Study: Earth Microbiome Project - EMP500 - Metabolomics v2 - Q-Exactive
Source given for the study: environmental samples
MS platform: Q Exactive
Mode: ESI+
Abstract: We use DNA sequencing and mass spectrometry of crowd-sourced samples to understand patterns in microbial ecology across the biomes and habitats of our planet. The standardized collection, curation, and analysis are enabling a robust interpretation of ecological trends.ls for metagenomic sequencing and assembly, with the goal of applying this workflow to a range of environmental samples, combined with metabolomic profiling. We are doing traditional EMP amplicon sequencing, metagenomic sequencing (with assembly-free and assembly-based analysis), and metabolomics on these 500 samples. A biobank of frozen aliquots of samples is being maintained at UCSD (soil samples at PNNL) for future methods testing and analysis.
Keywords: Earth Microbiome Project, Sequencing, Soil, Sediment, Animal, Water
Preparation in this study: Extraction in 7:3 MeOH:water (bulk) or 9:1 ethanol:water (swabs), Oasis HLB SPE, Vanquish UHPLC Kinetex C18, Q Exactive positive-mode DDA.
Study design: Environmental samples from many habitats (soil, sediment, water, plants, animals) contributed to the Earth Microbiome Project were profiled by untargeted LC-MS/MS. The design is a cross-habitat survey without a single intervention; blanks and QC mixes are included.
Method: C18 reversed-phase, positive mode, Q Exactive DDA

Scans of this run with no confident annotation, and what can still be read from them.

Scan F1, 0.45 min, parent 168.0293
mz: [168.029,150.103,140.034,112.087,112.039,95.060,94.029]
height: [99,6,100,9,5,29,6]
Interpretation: Neutral losses: CO to 140.034. Tentatively 2,6-Pyridinedicarboxylic acid, O=C(O)c1cccc(C(=O)O)n1 (C7H5NO4, [M+H]+). Class: Pyridines and derivatives. Confidence 0.50.
Structure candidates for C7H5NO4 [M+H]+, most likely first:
  2,6-Pyridinedicarboxylic acid, O=C(O)c1cccc(C(=O)O)n1 (50%)
  6-formyl-5-hydroxypyridine-2-carboxylic acid, O=Cc1nc(C(=O)O)ccc1O (5%)
  6-formyl-4-oxo-1H-pyridine-2-carboxylic acid, O=Cc1cc(=O)cc(C(=O)O)[nH]1 (3%)
  none of these (42%)

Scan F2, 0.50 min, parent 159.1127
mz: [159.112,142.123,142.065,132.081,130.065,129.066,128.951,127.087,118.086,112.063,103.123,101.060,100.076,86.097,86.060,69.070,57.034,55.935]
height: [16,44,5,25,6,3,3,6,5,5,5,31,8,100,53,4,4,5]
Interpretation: Assigned ions: 101.060 C5H9O2+, 100.076 C5H10NO+, 86.097 C5H12N+, 86.060 C4H8NO+. C7H15N2O2+; most likely C7H14N2O2 as [M+H]+. No structure assigned. Confidence 0.87.

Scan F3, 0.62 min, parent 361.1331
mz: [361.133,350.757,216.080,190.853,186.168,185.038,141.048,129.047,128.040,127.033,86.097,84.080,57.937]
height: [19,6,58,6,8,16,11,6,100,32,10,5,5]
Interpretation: By mass alone: 86.097 C5H12N+, 84.080 C5H10N+. Ranked ion formulas (unconfirmed): C17H21N4O3S+ 0.85. The first would be C17H20N4O3S as [M+H]+.

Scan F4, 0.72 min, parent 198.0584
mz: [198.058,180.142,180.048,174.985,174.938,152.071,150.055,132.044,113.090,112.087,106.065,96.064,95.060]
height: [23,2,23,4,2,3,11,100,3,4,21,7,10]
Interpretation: Neutral losses: H2O to 180.048, CH4S to 150.055. Ion formula probably C9H12NO2S+. Confidence 0.60.

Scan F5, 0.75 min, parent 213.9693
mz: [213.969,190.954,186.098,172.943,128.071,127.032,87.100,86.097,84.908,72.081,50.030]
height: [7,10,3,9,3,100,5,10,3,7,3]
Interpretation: Reads as inorganic or metal-containing ion. This scan alone may not settle the call. Confidence 0.78.

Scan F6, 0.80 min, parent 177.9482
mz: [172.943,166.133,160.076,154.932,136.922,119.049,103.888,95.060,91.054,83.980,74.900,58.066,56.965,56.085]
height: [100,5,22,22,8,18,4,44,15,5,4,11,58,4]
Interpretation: Reads as inorganic or metal-containing ion. Confidence 0.80.

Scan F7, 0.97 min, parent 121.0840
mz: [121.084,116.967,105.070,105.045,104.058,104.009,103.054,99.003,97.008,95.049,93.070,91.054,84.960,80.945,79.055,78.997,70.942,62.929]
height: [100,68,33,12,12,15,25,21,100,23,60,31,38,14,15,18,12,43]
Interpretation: Neutral losses: NH3 to 104.058. The ion is C8H10N+. The selected precursor is its M+1 isotope peak.

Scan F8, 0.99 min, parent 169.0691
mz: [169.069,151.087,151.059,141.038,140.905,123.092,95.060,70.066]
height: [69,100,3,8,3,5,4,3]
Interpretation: The ion is C8H10NO3+. The selected precursor is its M+1 isotope peak.
